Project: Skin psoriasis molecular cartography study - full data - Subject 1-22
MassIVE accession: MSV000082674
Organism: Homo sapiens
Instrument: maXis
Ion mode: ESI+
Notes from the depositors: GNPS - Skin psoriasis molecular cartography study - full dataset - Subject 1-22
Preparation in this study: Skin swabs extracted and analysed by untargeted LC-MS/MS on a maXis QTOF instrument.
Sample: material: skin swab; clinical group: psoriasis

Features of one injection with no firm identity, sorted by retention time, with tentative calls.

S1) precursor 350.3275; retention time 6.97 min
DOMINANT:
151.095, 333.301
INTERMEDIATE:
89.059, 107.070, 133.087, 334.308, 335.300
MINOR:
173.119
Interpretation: [M+NH4]+ of C19H40O4; a weak lead is 2-[2-(2-tridecoxyethoxy)ethoxy]ethanol, CCCCCCCCCCCCCOCCOCCOCCO or something close to it. This scan alone may not settle the call. Estimated probability 0.60.
Assigned peaks: 107.070: C4H11O3+; 151.095: C6H15O4+; 333.301: C19H41O4+ loss of NH3
Possible structures for C19H40O4 [M+NH4]+ (probability): 2-[2-(2-tridecoxyethoxy)ethoxy]ethanol, CCCCCCCCCCCCCOCCOCCOCCO, p=0.60; none of these, p=0.40

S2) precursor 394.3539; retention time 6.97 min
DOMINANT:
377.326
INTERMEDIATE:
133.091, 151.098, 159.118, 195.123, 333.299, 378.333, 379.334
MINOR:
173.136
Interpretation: C21H48NO5+; most likely C21H44O5 as [M+NH4]+. No structure assigned. This scan alone may not settle the call. Estimated probability 0.92.
Assigned peaks: 151.098: C6H15O4+; 195.123: C8H19O5+; 333.299: C19H41O4+ loss of C2H7NO; 377.326: C21H45O5+ loss of NH3
Possible structures for C21H44O5 [M+NH4]+ (probability): 2-[2-[2-(2-tridecoxyethoxy)ethoxy]ethoxy]ethanol, CCCCCCCCCCCCCOCCOCCOCCOCCO, p=0.21; 2-[2-[2-[2-(11-methyldodecoxy)ethoxy]ethoxy]ethoxy]ethanol, CC(C)CCCCCCCCCCOCCOCCOCCOCCO, p=0.09; CCCCCCCCCC(C)CCOCCOCCOCCOCCO (in silico), p=0.03; none of these, p=0.67

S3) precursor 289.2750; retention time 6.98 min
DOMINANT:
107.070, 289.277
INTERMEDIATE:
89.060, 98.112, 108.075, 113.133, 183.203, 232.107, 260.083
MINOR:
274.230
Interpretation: Composition C17H37O3+; not identified further. This scan alone may not settle the call. Estimated probability 0.96.
Assigned peaks: 107.070: C4H11O3+; 113.133: C8H17+; 289.277: precursor
Possible structures for C17H36O3 [M+H]+ (probability): 2-(2-tridecan-5-yloxyethoxy)ethanol, CCCCCCCCC(CCCC)OCCOCCO, p=0.08; 2-(2-tridecan-3-yloxyethoxy)ethanol, CCCCCCCCCCC(CC)OCCOCCO, p=0.04; 2-(2-tridecan-6-yloxyethoxy)ethanol, CCCCCCCC(CCCCC)OCCOCCO, p=0.04; 2-(2-tridecoxyethoxy)ethanol, CCCCCCCCCCCCCOCCOCCO, p=0.04; none of these, p=0.80

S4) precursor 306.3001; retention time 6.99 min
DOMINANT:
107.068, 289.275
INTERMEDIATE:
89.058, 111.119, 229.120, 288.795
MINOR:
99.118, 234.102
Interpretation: Ion formula probably C17H40NO3+. Another ion of the same compound would help confirm this. Estimated probability 0.89.
Assigned peaks: 99.118: C7H15+; 289.275: C17H37O3+ loss of NH3

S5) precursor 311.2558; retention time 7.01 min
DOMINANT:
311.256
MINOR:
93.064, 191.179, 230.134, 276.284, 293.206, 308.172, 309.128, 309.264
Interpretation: Ion formula probably C19H35O3+. This scan alone may not settle the call.

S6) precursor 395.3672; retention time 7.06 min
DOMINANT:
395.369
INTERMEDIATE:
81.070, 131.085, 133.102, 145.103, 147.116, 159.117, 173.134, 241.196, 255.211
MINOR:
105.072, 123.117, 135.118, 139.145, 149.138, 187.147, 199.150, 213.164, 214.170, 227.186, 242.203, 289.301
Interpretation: Ion formula probably C29H47+. Estimated probability 0.60.
Assigned peaks: 81.070: C6H9+; 123.117: C9H15+; 131.085: C10H11+; 133.102: C10H13+; 135.118: C10H15+; 147.116: C11H15+; 159.117: C12H15+; 187.147: C14H19+; 213.164: C16H21+; 214.170: C16H22+•; 241.196: C18H25+; 242.203: C18H26+•; 255.211: C19H27+; 395.369: precursor

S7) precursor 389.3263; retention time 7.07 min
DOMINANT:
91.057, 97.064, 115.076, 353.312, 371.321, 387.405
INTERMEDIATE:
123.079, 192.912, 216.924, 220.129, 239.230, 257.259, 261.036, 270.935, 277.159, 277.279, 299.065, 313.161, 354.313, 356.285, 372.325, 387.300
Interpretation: Ion formula probably C22H45O5+.

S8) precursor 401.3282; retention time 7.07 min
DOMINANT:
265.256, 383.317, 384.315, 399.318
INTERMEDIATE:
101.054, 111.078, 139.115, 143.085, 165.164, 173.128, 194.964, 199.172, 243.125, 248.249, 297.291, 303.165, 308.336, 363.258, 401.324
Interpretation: Ion formula probably C23H45O5+. This scan alone may not settle the call. Some main peaks are unassigned, so the spectrum may be mixed.

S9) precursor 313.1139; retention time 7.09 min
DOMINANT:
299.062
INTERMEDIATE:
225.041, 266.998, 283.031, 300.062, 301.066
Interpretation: Reads as siloxane background ion. Estimated probability 0.95.

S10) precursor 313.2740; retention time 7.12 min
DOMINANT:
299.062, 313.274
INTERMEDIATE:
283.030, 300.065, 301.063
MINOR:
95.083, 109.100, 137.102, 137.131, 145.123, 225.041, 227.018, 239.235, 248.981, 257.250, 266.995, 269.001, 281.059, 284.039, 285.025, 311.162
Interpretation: Reads as siloxane background ion. Estimated probability 0.95.

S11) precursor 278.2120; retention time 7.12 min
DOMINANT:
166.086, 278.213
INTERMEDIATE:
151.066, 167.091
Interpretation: [M+H]+ of C17H27NO2; probably 2-Ethylhexyl 4-(dimethylamino)benzoate, CCCCC(CC)COC(=O)c1ccc(N(C)C)cc1 or a near isomer. This scan alone may not settle the call. Estimated probability 0.82.
Assigned peaks: 166.086: C9H12NO2+; 278.213: precursor
Possible structures for C17H27NO2 [M+H]+ (probability): 2-Ethylhexyl 4-(dimethylamino)benzoate, CCCCC(CC)COC(=O)c1ccc(N(C)C)cc1, p=0.43; Terbucarb, CNC(=O)Oc1c(C(C)(C)C)cc(C)cc1C(C)(C)C, p=0.25; octyl 4-(dimethylamino)benzoate, CCCCCCCCOC(=O)c1ccc(N(C)C)cc1, p=0.03; none of these, p=0.29

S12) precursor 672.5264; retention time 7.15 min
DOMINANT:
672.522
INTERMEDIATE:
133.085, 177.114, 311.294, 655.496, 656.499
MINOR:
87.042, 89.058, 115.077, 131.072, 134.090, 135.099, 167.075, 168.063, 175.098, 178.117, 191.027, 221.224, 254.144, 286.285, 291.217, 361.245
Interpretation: Ion formula probably C34H74NO11+. Estimated probability 0.75.
Assigned peaks: 133.085: C6H13O3+; 175.098: C11H13NO+•; 177.114: C11H15NO+•; 221.224: C16H29+; 291.217: C15H31O5+; 311.294: C20H39O2+; 655.496: C34H71O11+ loss of NH3; 672.522: precursor

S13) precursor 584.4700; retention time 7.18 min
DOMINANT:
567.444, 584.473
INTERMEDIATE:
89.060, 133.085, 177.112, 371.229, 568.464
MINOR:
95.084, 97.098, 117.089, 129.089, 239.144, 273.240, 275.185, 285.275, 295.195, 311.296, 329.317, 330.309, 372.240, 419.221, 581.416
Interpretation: Ion formula probably C30H66NO9+. Estimated probability 0.62.
Assigned peaks: 89.060: C4H9O2+; 133.085: C6H13O3+; 177.112: C8H17O4+; 239.144: C17H19O+; 275.185: C14H27O5+; 311.296: C20H39O2+; 371.229: C16H35O9+; 567.444: C30H63O9+ loss of NH3; 584.473: precursor
Possible structures for C30H62O9 [M+NH4]+ (probability): CCCCCCCCCCCCCCOCCOCCOCCOCCOCCOCCOCCOCCO, p=0.38; none of these, p=0.62

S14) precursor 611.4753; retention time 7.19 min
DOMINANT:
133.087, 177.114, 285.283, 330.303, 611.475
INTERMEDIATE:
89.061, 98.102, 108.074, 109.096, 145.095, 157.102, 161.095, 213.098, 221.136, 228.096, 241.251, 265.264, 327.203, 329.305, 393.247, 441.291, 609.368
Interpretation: Ion formula probably C32H67O10+. This scan alone may not settle the call.

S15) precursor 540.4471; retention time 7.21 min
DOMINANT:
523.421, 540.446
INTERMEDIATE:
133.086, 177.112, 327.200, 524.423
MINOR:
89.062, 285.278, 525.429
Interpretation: [M+NH4]+ of C28H58O8; a weak lead is CCCCCCCCCCCCCCOCCOCCOCCOCCOCCOCCOCCO or something close to it. Estimated probability 0.62.
Assigned peaks: 285.278: C18H37O2+; 327.200: C14H31O8+; 523.421: C28H59O8+ loss of NH3; 540.446: precursor
Possible structures for C28H58O8 [M+NH4]+ (probability): CCCCCCCCCCCCCCOCCOCCOCCOCCOCCOCCOCCO, p=0.62; none of these, p=0.38

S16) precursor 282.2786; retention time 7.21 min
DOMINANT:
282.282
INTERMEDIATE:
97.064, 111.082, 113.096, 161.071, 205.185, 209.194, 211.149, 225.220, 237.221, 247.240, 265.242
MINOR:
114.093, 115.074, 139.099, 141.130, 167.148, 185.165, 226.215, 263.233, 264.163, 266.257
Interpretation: Formula candidates: C18H36NO+, score 0.46. Neutral losses: H2O + NH3 to 247.240, C2H7N to 237.221, C4H8 to 226.215.

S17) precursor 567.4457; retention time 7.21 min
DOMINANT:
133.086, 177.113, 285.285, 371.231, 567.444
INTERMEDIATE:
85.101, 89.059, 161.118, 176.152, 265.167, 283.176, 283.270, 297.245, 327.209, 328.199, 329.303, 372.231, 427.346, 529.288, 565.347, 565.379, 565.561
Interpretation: C30H63O9+; most likely C30H62O9 as [M+H]+. No structure assigned.

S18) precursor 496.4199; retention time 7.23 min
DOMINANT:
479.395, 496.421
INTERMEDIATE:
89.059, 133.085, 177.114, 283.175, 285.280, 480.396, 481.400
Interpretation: [M+NH4]+ of C26H54O7; a weak lead is 3,6,9,12,15,18-Hexaoxadotriacontan-1-ol, CCCCCCCCCCCCCCOCCOCCOCCOCCOCCOCCO or something close to it. Estimated probability 0.66.
Assigned peaks: 283.175: C12H27O7+; 479.395: C26H55O7+ loss of NH3; 496.421: precursor
Possible structures for C26H54O7 [M+NH4]+ (probability): 3,6,9,12,15,18-Hexaoxadotriacontan-1-ol, CCCCCCCCCCCCCCOCCOCCOCCOCCOCCOCCO, p=0.66; none of these, p=0.34

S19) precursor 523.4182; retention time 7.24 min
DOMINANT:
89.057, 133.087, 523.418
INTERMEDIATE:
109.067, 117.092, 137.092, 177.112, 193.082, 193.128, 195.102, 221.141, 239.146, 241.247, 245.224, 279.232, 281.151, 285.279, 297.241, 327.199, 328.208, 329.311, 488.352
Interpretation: Ion formula probably C28H59O8+.

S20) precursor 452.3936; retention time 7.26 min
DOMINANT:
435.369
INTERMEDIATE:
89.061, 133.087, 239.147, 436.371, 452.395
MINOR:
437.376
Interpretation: [M+NH4]+ of C24H50O6; a weak lead is CCCCCCCCCCCCCCOCCOCCOCCOCCOCCO or something close to it. Estimated probability 0.65.
Assigned peaks: 239.147: C10H23O6+; 435.369: C24H51O6+ loss of NH3; 452.395: precursor
Possible structures for C24H50O6 [M+NH4]+ (probability): CCCCCCCCCCCCCCOCCOCCOCCOCCOCCO, p=0.65; none of these, p=0.35

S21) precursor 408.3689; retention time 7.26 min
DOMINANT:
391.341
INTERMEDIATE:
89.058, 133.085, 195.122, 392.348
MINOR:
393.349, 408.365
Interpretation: [M+NH4]+ of C22H46O5; a weak lead is 2-[2-[2-(2-tetradecoxyethoxy)ethoxy]ethoxy]ethanol, CCCCCCCCCCCCCCOCCOCCOCCOCCO or something close to it. Likely class: Organooxygen compounds. Estimated probability 0.61.
Assigned peaks: 195.122: C8H19O5+; 391.341: C22H47O5+ loss of NH3; 408.365: precursor
Possible structures for C22H46O5 [M+NH4]+ (probability): 2-[2-[2-(2-tetradecoxyethoxy)ethoxy]ethoxy]ethanol, CCCCCCCCCCCCCCOCCOCCOCCOCCO, p=0.61; none of these, p=0.39

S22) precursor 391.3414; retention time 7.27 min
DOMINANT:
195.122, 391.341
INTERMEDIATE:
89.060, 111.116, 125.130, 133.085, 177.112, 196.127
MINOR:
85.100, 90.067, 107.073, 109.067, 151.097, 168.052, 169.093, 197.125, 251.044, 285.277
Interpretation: [M+H]+ of C22H46O5; a weak lead is 2-[2-[2-(2-tetradecoxyethoxy)ethoxy]ethoxy]ethanol, CCCCCCCCCCCCCCOCCOCCOCCOCCO or something close to it. Estimated probability 0.56.
Assigned peaks: 85.100: C6H13+; 111.116: C8H15+; 151.097: C6H15O4+; 195.122: C8H19O5+; 285.277: C18H37O2+; 391.341: precursor
Possible structures for C22H46O5 [M+H]+ (probability): 2-[2-[2-(2-tetradecoxyethoxy)ethoxy]ethoxy]ethanol, CCCCCCCCCCCCCCOCCOCCOCCOCCO, p=0.56; none of these, p=0.44
